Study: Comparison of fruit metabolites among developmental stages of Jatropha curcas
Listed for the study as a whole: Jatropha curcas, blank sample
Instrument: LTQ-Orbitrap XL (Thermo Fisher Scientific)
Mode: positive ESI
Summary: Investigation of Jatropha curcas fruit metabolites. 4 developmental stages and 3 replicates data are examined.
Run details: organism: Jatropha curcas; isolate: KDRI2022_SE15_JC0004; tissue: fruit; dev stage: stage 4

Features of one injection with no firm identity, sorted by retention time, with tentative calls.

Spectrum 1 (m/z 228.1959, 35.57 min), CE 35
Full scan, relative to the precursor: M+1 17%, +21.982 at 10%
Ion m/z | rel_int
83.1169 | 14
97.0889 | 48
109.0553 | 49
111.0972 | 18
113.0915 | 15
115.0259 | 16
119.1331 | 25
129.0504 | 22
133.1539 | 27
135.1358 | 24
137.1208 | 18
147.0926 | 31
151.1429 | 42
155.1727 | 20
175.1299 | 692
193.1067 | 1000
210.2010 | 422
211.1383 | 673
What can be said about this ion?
Ion formula probably C13H26NO2+. This scan alone may not settle the call. Much of the strong signal is not assigned to this ion.

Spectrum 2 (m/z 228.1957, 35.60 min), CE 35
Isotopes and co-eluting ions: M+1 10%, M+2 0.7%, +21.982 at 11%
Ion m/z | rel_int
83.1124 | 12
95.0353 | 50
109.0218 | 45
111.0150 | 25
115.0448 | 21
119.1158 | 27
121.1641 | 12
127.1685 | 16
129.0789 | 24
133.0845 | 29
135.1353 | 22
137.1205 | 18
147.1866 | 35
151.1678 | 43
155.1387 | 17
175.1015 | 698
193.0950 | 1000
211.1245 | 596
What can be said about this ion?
Ion formula probably C13H26NO2+. This scan alone may not settle the call. Much of the strong signal is not assigned to this ion.

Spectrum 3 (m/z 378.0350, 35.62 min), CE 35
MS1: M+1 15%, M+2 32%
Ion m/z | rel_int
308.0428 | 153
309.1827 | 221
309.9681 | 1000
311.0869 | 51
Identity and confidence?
Reads as inorganic or metal-containing ion. This scan alone may not settle the call.

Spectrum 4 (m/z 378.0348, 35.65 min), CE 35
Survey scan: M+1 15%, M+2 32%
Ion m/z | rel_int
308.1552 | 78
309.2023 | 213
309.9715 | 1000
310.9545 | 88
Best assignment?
Reads as inorganic or metal-containing ion.

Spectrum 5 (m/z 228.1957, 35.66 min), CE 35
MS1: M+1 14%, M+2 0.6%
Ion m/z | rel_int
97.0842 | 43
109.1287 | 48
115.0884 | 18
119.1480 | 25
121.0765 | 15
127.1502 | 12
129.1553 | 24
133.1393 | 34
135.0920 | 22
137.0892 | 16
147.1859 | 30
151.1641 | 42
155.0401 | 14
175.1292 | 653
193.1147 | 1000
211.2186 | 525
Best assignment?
Ion formula probably C13H26NO2+. This scan alone may not settle the call. Much of the strong signal is not assigned to this ion.

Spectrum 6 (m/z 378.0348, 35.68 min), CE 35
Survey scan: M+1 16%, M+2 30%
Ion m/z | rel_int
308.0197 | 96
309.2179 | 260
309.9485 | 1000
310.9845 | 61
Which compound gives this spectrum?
Reads as inorganic or metal-containing ion. This scan alone may not settle the call.

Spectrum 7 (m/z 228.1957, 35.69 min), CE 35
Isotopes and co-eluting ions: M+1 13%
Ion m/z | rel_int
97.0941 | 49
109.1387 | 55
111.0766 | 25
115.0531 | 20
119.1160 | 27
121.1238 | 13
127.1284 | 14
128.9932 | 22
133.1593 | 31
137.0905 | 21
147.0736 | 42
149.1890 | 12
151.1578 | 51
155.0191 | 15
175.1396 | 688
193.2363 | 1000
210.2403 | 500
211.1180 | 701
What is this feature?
Ion formula probably C13H26NO2+. This scan alone may not settle the call. Much of the strong signal is not assigned to this ion.

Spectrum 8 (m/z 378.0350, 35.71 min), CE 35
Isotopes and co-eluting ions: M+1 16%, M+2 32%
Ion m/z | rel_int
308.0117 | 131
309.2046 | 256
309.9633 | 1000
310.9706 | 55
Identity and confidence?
Reads as inorganic or metal-containing ion. This scan alone may not settle the call.

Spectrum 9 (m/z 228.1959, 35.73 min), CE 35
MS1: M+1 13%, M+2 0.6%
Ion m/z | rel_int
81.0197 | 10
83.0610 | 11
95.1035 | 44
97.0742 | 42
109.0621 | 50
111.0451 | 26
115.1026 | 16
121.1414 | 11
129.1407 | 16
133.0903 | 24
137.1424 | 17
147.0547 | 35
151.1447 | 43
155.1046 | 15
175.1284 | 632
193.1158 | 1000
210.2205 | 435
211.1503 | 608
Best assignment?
Ion formula probably C13H26NO2+. This scan alone may not settle the call. Much of the strong signal is not assigned to this ion.

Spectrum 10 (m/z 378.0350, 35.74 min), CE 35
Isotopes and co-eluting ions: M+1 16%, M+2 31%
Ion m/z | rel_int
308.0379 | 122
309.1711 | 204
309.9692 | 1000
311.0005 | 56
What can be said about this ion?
Reads as inorganic or metal-containing ion. This scan alone may not settle the call.

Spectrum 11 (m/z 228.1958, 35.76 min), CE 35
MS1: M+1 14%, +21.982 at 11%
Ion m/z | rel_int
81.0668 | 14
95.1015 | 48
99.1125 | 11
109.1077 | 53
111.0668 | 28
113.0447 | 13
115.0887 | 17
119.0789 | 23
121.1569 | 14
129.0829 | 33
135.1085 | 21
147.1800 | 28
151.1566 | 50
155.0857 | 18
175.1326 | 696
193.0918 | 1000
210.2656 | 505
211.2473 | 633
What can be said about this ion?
Ion formula probably C13H26NO2+. Much of the strong signal is not assigned to this ion.

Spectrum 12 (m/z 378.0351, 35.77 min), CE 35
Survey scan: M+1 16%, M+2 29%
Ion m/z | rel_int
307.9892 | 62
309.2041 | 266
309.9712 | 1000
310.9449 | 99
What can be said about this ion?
Reads as inorganic or metal-containing ion.

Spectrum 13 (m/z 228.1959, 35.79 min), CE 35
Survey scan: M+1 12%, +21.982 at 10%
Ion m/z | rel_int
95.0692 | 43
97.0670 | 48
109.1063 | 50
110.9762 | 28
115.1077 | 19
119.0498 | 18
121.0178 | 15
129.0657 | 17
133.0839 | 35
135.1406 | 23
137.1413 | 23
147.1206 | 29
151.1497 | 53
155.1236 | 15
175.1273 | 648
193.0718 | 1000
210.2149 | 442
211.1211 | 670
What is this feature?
Ion formula probably C13H26NO2+. This scan alone may not settle the call. Much of the strong signal is not assigned to this ion.

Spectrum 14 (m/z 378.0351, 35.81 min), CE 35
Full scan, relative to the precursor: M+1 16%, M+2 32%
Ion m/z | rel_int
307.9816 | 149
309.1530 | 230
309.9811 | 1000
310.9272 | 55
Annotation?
Reads as inorganic or metal-containing ion. This scan alone may not settle the call.

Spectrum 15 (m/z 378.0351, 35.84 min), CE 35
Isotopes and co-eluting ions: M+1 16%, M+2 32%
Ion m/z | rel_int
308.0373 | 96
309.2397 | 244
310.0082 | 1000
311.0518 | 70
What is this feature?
Reads as inorganic or metal-containing ion. This scan alone may not settle the call.

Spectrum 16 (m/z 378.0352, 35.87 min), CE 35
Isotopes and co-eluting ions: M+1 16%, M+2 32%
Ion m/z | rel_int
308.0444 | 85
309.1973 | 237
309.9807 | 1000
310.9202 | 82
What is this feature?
Reads as inorganic or metal-containing ion. This scan alone may not settle the call.

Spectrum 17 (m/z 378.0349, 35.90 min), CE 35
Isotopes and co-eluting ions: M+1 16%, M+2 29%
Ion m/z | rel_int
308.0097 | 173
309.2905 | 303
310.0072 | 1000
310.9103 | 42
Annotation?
Reads as inorganic or metal-containing ion. This scan alone may not settle the call.

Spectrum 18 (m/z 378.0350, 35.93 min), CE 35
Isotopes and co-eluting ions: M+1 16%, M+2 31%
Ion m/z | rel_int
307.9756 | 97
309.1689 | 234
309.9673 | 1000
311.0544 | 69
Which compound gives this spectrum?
Reads as inorganic or metal-containing ion. This scan alone may not settle the call.

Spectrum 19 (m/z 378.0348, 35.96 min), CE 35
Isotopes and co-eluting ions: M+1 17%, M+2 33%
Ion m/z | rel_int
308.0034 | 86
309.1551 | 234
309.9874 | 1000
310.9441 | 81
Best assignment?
Reads as inorganic or metal-containing ion. This scan alone may not settle the call.

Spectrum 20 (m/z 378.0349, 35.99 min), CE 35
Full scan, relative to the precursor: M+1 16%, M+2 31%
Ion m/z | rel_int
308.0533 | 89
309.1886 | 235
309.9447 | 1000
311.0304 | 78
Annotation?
Reads as inorganic or metal-containing ion. This scan alone may not settle the call.

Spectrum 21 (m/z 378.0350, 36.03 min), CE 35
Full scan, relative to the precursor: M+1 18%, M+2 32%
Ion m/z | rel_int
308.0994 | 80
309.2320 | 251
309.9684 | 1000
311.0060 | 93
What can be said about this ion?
Reads as inorganic or metal-containing ion. This scan alone may not settle the call.

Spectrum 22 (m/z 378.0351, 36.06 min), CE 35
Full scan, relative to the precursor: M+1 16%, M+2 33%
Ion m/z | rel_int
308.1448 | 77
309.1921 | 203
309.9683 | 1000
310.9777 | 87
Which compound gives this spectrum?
Reads as inorganic or metal-containing ion.

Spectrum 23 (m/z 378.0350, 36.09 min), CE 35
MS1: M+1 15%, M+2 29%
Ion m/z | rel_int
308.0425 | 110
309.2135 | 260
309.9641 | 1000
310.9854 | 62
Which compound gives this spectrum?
Reads as inorganic or metal-containing ion. This scan alone may not settle the call.

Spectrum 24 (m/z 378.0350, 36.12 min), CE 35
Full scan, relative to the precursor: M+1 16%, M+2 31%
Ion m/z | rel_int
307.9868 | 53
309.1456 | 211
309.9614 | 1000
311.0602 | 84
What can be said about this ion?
Reads as inorganic or metal-containing ion.

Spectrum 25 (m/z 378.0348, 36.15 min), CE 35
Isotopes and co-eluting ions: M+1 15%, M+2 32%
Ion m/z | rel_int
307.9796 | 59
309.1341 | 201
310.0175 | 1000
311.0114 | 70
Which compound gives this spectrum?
Reads as inorganic or metal-containing ion. This scan alone may not settle the call.
